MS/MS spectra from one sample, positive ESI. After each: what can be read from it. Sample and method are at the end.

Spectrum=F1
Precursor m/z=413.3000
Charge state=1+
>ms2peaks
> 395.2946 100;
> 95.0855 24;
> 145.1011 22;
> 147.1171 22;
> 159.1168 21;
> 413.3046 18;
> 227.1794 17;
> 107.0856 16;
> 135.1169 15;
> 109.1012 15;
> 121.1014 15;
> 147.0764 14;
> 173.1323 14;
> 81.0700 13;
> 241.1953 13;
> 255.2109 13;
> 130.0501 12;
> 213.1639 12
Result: Low-mass fragments fit 173.1323 C13H17+, 159.1168 C12H15+, 147.1171 C11H15+, 147.0764 C5H11N2O3+, 145.1011 C11H13+, 135.1169 C10H15+, 130.0501 C5H8NO3+, 121.1014 C9H13+, 109.1012 C8H13+, 107.0856 C8H11+, 95.0855 C7H11+, 81.0700 C6H9+. RT 5.8 min.

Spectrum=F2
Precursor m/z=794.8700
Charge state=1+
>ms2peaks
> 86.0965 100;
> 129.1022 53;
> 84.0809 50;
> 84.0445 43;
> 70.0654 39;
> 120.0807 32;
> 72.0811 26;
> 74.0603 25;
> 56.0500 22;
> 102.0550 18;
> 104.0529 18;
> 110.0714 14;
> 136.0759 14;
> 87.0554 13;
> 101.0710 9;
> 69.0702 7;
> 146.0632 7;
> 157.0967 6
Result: Low-mass fragments fit 136.0759 C8H10NO+, 129.1022 C6H13N2O+, 120.0807 C8H10N+, 110.0714 C5H8N3+, 102.0550 C4H8NO2+, 101.0710 C4H9N2O+, 87.0554 C3H7N2O+, 86.0965 C5H12N+, 84.0809 C5H10N+, 84.0445 C4H6NO+, 74.0603 C3H8NO+, 72.0811 C4H10N+, 70.0654 C4H8N+, 69.0702 C5H9+, 56.0500 C3H6N+. Possible markers: 120.0807 (phenylalanine immonium), 86.0965 (leucine or isoleucine immonium), 84.0809 (lysine or pipecolate immonium). RT 5.6 min.

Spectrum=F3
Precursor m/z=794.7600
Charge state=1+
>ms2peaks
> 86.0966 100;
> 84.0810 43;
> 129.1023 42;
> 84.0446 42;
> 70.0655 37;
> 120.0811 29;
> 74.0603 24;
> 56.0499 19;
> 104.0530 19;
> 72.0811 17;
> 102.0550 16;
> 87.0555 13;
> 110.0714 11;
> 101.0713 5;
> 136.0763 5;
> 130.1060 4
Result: Low-mass fragments fit 129.1023 C6H13N2O+, 120.0811 C8H10N+, 110.0714 C5H8N3+, 102.0550 C4H8NO2+, 101.0713 C4H9N2O+, 87.0555 C3H7N2O+, 86.0966 C5H12N+, 84.0810 C5H10N+, 84.0446 C4H6NO+, 74.0603 C3H8NO+, 72.0811 C4H10N+, 70.0655 C4H8N+, 56.0499 C3H6N+. Possible markers: 120.0811 (phenylalanine immonium), 86.0966 (leucine or isoleucine immonium), 84.0810 (lysine or pipecolate immonium). RT 5.9 min.

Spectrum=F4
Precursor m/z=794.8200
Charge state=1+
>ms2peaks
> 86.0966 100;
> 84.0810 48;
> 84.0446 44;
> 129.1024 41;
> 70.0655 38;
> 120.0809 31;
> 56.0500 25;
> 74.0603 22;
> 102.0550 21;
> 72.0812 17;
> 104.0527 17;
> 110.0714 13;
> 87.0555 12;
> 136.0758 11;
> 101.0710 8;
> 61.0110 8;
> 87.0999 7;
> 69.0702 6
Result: Low-mass fragments fit 136.0758 C8H10NO+, 129.1024 C6H13N2O+, 120.0809 C8H10N+, 110.0714 C5H8N3+, 102.0550 C4H8NO2+, 101.0710 C4H9N2O+, 87.0555 C3H7N2O+, 86.0966 C5H12N+, 84.0810 C5H10N+, 84.0446 C4H6NO+, 74.0603 C3H8NO+, 72.0812 C4H10N+, 70.0655 C4H8N+, 69.0702 C5H9+, 56.0500 C3H6N+. Possible markers: 120.0809 (phenylalanine immonium), 86.0966 (leucine or isoleucine immonium), 84.0810 (lysine or pipecolate immonium). RT 5.7 min.

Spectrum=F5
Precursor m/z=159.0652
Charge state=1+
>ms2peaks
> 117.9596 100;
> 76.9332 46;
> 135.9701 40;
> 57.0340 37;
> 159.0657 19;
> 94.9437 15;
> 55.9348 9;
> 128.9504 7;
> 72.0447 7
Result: C7H11O4+; most likely C7H10O4 as [M+H]+. No structure assigned. Much of the strong signal is not assigned to this ion. RT 5.7 min.

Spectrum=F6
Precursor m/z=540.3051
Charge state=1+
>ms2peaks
> 146.9818 100 <C2H5NaO4P+>;
> 86.0965 43 <C5H12N+>;
> 481.2333 36 <C23H39NaO7P+ (C3H9N lost)>;
> 335.2572 22;
> 67.0545 11 <C5H7+>;
> 540.3035 10 <precursor>;
> 81.0699 10 <C6H9+>;
> 357.2414 6;
> 95.0857 5 <C7H11+>
Result: A weak lead: LPC 18:3, C26H48NO7P, [M+Na]+. RT 5.7 min.

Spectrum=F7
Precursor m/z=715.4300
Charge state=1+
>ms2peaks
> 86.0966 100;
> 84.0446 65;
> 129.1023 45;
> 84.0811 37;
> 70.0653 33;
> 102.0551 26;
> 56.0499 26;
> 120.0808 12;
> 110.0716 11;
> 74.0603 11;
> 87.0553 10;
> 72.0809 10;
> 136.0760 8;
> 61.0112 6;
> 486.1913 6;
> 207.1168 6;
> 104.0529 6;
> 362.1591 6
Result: Low-mass fragments fit 136.0760 C8H10NO+, 129.1023 C6H13N2O+, 120.0808 C8H10N+, 110.0716 C5H8N3+, 102.0551 C4H8NO2+, 87.0553 C3H7N2O+, 86.0966 C5H12N+, 84.0811 C5H10N+, 84.0446 C4H6NO+, 74.0603 C3H8NO+, 72.0809 C4H10N+, 70.0653 C4H8N+, 56.0499 C3H6N+. Possible markers: 86.0966 (leucine or isoleucine immonium), 84.0811 (lysine or pipecolate immonium), 84.0446 (glutamate or glutamine fragment). RT 5.7 min.

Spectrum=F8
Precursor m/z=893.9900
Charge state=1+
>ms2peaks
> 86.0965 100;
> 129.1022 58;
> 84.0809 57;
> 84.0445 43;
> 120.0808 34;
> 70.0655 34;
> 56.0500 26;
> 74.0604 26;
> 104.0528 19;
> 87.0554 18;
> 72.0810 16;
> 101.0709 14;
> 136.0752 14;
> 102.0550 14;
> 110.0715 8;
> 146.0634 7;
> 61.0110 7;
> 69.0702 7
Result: Low-mass fragments fit 129.1022 C6H13N2O+, 120.0808 C8H10N+, 110.0715 C5H8N3+, 102.0550 C4H8NO2+, 101.0709 C4H9N2O+, 87.0554 C3H7N2O+, 86.0965 C5H12N+, 84.0809 C5H10N+, 84.0445 C4H6NO+, 74.0604 C3H8NO+, 72.0810 C4H10N+, 70.0655 C4H8N+, 69.0702 C5H9+, 56.0500 C3H6N+. Possible markers: 120.0808 (phenylalanine immonium), 86.0965 (leucine or isoleucine immonium), 84.0809 (lysine or pipecolate immonium). RT 5.6 min.

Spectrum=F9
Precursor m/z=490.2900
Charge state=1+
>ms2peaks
> 146.9818 100 <C2H5NaO4P+>;
> 431.2181 45 <C19H37NaO7P+ (C3H9N lost)>;
> 285.2431 43 <C17H33O3+>;
> 86.0965 32 <C5H12N+>;
> 490.2930 15 <precursor>;
> 71.0858 12 <C5H11+>;
> 57.0704 6 <C4H9+>;
> 95.0855 5 <C7H11+>;
> 104.1070 4 <C5H14NO+>
Result: A weak lead: LPC 14:0, C22H46NO7P, [M+Na]+. RT 5.6 min.

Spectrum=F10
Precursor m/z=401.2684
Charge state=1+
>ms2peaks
> 151.0755 100 <C9H11O2+>;
> 191.1067 38 <C12H15O2+>;
> 205.1219 25 <C13H17O2+ (C12H20O2 lost)>;
> 177.0912 25 <C11H13O2+>;
> 95.0854 13 <C7H11+>;
> 109.1014 5 <C8H13+>;
> 263.1992 5;
> 203.1065 4 <C13H15O2+ (C12H22O2 lost)>;
> 81.0700 4 <C6H9+>;
> 401.2691 4 <precursor>
Result: [M+H]+ of C25H36O4; a weak lead is 11'-carboxy-gamma-tocotrienol, CC(=CCCC1(C)CCc2cc(O)c(C)c(C)c2O1)CCC=C(C)CCC(=O)O or something close to it. Likely class: Prenol lipids. RT 5.6 min.
Structure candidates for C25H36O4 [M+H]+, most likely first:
- 11'-carboxy-gamma-tocotrienol, CC(=CCCC1(C)CCc2cc(O)c(C)c(C)c2O1)CCC=C(C)CCC(=O)O 0.34
- other 0.66

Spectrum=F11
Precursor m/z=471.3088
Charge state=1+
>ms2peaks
> 427.3178 100 <C26H44NaO3+ (CO2 lost)>;
> 471.3078 31 <precursor>;
> 428.3216 20;
> 445.3260 8;
> 197.0804 7 <C10H13O4+>;
> 453.3018 6;
> 344.3028 6;
> 217.1593 5 <C15H21O+>;
> 219.1287 5;
> 162.0636 5;
> 341.8067 5;
> 221.1763 4
Result: Best ion formula, uncertain: C27H44NaO5+. Another ion of the same compound would help confirm this. RT 5.9 min.

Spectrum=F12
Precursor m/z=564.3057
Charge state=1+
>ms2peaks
> 146.9818 100 <C2H5NaO4P+>;
> 86.0965 36 <C5H12N+>;
> 505.2323 30 <C25H39NaO7P+ (C3H9N lost)>;
> 381.2403 23;
> 104.1070 9 <C5H14NO+>;
> 91.0543 9 <C7H7+>;
> 93.0701 8 <C7H9+>;
> 359.2592 7 <C23H35O3+>;
> 81.0700 7 <C6H9+>;
> 67.0545 7 <C5H7+>;
> 79.0544 7 <C6H7+>;
> 564.3093 6 <precursor>;
> 131.0857 5 <C10H11+>
Result: Probably LPC 20:5, C28H48NO7P, as [M+Na]+. RT 5.7 min.

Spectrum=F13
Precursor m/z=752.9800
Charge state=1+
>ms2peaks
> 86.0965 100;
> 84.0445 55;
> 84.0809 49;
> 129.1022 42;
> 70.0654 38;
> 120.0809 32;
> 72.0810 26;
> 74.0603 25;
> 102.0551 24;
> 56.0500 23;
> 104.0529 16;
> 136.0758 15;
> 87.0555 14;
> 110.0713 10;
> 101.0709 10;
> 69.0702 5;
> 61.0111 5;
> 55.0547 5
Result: Low-mass fragments fit 136.0758 C8H10NO+, 129.1022 C6H13N2O+, 120.0809 C8H10N+, 110.0713 C5H8N3+, 102.0551 C4H8NO2+, 101.0709 C4H9N2O+, 87.0555 C3H7N2O+, 86.0965 C5H12N+, 84.0809 C5H10N+, 84.0445 C4H6NO+, 74.0603 C3H8NO+, 72.0810 C4H10N+, 70.0654 C4H8N+, 56.0500 C3H6N+. Possible markers: 120.0809 (phenylalanine immonium), 86.0965 (leucine or isoleucine immonium), 84.0809 (lysine or pipecolate immonium). RT 5.6 min.

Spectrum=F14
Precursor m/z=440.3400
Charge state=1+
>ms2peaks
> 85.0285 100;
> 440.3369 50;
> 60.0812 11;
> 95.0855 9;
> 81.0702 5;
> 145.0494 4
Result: Low-mass fragments fit 95.0855 C7H11+, 85.0285 C4H5O2+, 81.0702 C6H9+, 60.0812 C3H10N+. Possible markers: 85.0285 (the acylcarnitine marker). RT 5.6 min.

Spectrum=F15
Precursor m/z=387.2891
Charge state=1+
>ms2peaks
> 369.2791 100 <C25H37O2+ (H2O lost)>;
> 213.1637 19 <C16H21+ (C9H18O3 lost)>;
> 199.1483 18 <C15H19+ (C10H20O3 lost)>;
> 387.2893 15 <precursor>;
> 159.1169 15 <C12H15+>;
> 337.2524 15 <C24H33O+ (CH6O2 lost)>;
> 227.1436 15 <C16H19O+ (C9H20O2 lost)>;
> 115.0754 14 <C6H11O2+>;
> 145.1012 12 <C11H13+>;
> 319.2418 12 <C24H31+ (CH8O3 lost)>;
> 95.0856 12 <C7H11+>;
> 227.1789 12 <C17H23+ (C8H16O3 lost)>;
> 107.0855 12 <C8H11+>;
> 185.1325 10 <C14H17+>;
> 105.0699 10 <C8H9+>;
> 209.1326 10 <C16H17+ (C9H22O3 lost)>;
> 119.0854 10 <C9H11+>;
> 370.2827 9
Result: Likely COC(=O)CCC(C)C1CCC2C3C(O)C(O)C4CC(O)CCC4(C)C3CCC12C or a close isomer (C25H42O5, [M+H-2H2O]+). Likely class: Steroids and steroid derivatives. RT 5.6 min.
Structure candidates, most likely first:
- COC(=O)CCC(C)C1CCC2C3C(O)C(O)C4CC(O)CCC4(C)C3CCC12C as [M+H-2H2O]+ 0.22
- COC(=O)CCC(C)C1CCC2C3C(O)CC4(O)CC(O)CCC4(C)C3CCC12C as [M+H-2H2O]+ 0.08
- COC(=O)CCC(C)C1CCC2C3CC(=O)C4CC(O)CCC4(C)C3CCC12C as [M+H-H2O]+ 0.04
- other 0.66

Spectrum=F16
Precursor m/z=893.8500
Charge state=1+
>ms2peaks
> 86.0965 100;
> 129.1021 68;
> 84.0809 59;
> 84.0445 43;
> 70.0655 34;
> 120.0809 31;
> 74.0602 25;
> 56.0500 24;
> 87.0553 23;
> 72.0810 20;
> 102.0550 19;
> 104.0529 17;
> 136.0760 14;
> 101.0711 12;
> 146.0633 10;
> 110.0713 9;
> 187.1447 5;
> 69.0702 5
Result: Low-mass fragments fit 136.0760 C8H10NO+, 129.1021 C6H13N2O+, 120.0809 C8H10N+, 110.0713 C5H8N3+, 102.0550 C4H8NO2+, 101.0711 C4H9N2O+, 87.0553 C3H7N2O+, 86.0965 C5H12N+, 84.0809 C5H10N+, 84.0445 C4H6NO+, 74.0602 C3H8NO+, 72.0810 C4H10N+, 70.0655 C4H8N+, 69.0702 C5H9+, 56.0500 C3H6N+. Possible markers: 120.0809 (phenylalanine immonium), 86.0965 (leucine or isoleucine immonium), 84.0809 (lysine or pipecolate immonium). RT 5.8 min.

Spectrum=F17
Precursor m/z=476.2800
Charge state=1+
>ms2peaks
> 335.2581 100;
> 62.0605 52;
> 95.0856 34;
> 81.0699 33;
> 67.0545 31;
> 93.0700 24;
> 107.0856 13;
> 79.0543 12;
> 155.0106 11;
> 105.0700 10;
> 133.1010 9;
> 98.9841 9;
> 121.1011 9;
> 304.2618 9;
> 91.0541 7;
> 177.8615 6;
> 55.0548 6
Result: Candidate ion formulas, none certain: C30H38NO4+, score 0.83. The first would be C30H37NO4 as [M+H]+. If C30H38NO4+: fragments: 133.1010 C10H13+, 121.1011 C9H13+, 107.0856 C8H11+, 105.0700 C8H9+, 95.0856 C7H11+, 93.0700 C7H9+, 91.0541 C7H7+, 81.0699 C6H9+, 79.0543 C6H7+, 67.0545 C5H7+, 62.0605 C2H8NO+, 55.0548 C4H7+. RT 5.7 min.

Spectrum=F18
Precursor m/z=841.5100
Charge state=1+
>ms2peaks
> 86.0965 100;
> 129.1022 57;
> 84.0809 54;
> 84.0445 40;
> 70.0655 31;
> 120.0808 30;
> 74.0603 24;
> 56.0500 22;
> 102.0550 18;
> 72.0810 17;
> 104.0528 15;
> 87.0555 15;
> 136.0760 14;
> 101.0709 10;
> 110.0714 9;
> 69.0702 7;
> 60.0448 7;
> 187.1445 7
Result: Low-mass fragments fit 136.0760 C8H10NO+, 129.1022 C6H13N2O+, 120.0808 C8H10N+, 110.0714 C5H8N3+, 102.0550 C4H8NO2+, 101.0709 C4H9N2O+, 87.0555 C3H7N2O+, 86.0965 C5H12N+, 84.0809 C5H10N+, 84.0445 C4H6NO+, 74.0603 C3H8NO+, 72.0810 C4H10N+, 70.0655 C4H8N+, 69.0702 C5H9+, 60.0448 C2H6NO+, 56.0500 C3H6N+. Possible markers: 120.0808 (phenylalanine immonium), 86.0965 (leucine or isoleucine immonium), 84.0809 (lysine or pipecolate immonium). RT 5.6 min.

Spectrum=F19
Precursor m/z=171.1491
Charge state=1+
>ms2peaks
> 171.1493 100 <precursor>;
> 89.0710 97 <C3H9N2O+ (C6H10 lost)>;
> 72.0447 76 <C3H6NO+ (C6H13N lost)>;
> 83.0857 21 <C6H11+ (C3H8N2O lost)>;
> 148.9770 15;
> 55.0547 7 <C4H7+ (C5H12N2O lost)>
Result: C9H19N2O+; most likely C9H18N2O as [M+H]+. No structure assigned. RT 5.9 min.
Structure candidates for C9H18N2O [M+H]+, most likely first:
- 3-Cyclohexyl-1,1-dimethylurea, CN(C)C(=O)NC1CCCCC1 0.28
- other 0.72

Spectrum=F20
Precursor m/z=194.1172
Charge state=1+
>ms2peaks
> 194.1176 100 <precursor>;
> 135.0440 69 <C8H7O2+ (C3H9N lost)>;
> 58.0656 20 <C3H8N+ (C8H8O2 lost)>;
> 107.0492 3 <C7H7O+ (C4H9NO lost)>
Result: [M]+ of C11H16NO2; best candidate, uncertain: (4-carboxyphenyl)methyl-trimethylazanium, C[N+](C)(C)Cc1ccc(C(=O)O)cc1. RT 5.9 min.
Structure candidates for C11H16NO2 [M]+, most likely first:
- (4-carboxyphenyl)methyl-trimethylazanium, C[N+](C)(C)Cc1ccc(C(=O)O)cc1 0.58
- (3-carboxyphenyl)methyl-trimethylazanium, C[N+](C)(C)Cc1cccc(C(=O)O)c1 0.06
- other 0.36

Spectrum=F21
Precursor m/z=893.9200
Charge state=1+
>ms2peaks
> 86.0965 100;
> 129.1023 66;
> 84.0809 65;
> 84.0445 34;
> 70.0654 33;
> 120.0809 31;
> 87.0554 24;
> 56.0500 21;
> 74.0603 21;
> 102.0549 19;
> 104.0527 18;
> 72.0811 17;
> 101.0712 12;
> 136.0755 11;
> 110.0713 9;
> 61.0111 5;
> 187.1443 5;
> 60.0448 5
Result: Low-mass fragments fit 136.0755 C8H10NO+, 129.1023 C6H13N2O+, 120.0809 C8H10N+, 110.0713 C5H8N3+, 102.0549 C4H8NO2+, 101.0712 C4H9N2O+, 87.0554 C3H7N2O+, 86.0965 C5H12N+, 84.0809 C5H10N+, 84.0445 C4H6NO+, 74.0603 C3H8NO+, 72.0811 C4H10N+, 70.0654 C4H8N+, 56.0500 C3H6N+. Possible markers: 120.0809 (phenylalanine immonium), 86.0965 (leucine or isoleucine immonium), 84.0809 (lysine or pipecolate immonium). RT 5.9 min.

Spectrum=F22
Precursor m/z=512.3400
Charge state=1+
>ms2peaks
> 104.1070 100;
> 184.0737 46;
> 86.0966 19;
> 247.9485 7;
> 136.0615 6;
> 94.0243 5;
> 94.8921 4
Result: Low-mass fragments fit 104.1070 C5H14NO+, 86.0966 C5H12N+. Possible markers: 104.1070 (choline). RT 5.8 min.

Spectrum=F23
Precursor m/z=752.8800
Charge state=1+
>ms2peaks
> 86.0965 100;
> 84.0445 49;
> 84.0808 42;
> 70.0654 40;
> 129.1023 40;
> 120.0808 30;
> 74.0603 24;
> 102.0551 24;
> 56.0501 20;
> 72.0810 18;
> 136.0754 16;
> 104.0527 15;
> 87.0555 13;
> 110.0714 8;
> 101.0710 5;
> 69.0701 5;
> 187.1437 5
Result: Low-mass fragments fit 129.1023 C6H13N2O+, 120.0808 C8H10N+, 110.0714 C5H8N3+, 102.0551 C4H8NO2+, 101.0710 C4H9N2O+, 87.0555 C3H7N2O+, 86.0965 C5H12N+, 84.0808 C5H10N+, 84.0445 C4H6NO+, 74.0603 C3H8NO+, 72.0810 C4H10N+, 70.0654 C4H8N+, 69.0701 C5H9+, 56.0501 C3H6N+. Possible markers: 120.0808 (phenylalanine immonium), 86.0965 (leucine or isoleucine immonium), 84.0808 (lysine or pipecolate immonium). RT 5.5 min.

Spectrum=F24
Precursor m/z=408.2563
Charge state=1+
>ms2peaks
> 243.2107 100 <C18H27+ (C5H11NO3S lost)>;
> 408.2576 30 <precursor>;
> 75.0268 24 <C3H7S+>;
> 92.0530 18 <C3H10NS+>;
> 135.1169 14 <C10H15+>;
> 271.2050 12 <C19H27O+ (C4H11NO2S lost)>;
> 289.2162 7 <C19H29O2+ (C4H9NOS lost)>;
> 161.1321 6 <C12H17+>;
> 317.2092 5;
> 244.2151 5;
> 81.0703 5 <C6H9+>;
> 95.0860 4 <C7H11+>;
> 147.1164 4 <C11H15+>
Result: Best ion formula, uncertain: C23H38NO3S+. RT 5.7 min.
Structure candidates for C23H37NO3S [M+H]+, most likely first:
- CSCCNC(=O)C1CC23CCC4C(C)(C(=O)O)CCCC4(C)C2CCC1C3 (in silico) 0.11
- other 0.89

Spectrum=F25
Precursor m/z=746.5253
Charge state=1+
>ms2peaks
> 59.0496 100 <C3H7O+>;
> 131.0703 98 <C6H11O3+>;
> 103.0753 15 <C5H11O2+>;
> 117.0909 10 <C6H13O2+>;
> 175.1325 5 <C9H19O3+>
Result: Best ion formula, uncertain: C36H76NO14+. RT 5.8 min.

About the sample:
Organism: Mus musculus
Instrument: Q Exactive
Preparation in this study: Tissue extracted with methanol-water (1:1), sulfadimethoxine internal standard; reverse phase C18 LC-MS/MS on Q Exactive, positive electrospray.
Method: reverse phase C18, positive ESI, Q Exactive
Material: gallbladder
Extract: methanol-water (1:1)
Data set: ABX 3D Mouse Plates 1-16
Keywords: 3DMouse
